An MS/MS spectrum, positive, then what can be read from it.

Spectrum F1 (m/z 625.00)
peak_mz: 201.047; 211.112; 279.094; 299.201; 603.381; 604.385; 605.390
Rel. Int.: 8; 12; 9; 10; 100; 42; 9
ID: Likely siloxane background ion. This scan alone may not settle the call. It comes off at 855 s.

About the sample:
Source given for the study: cover crops
Setting: hydroponic
Material: root exudate
Method: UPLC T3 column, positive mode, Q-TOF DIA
Dataset: CoverCrop RootExudates LCMS/MS DIA
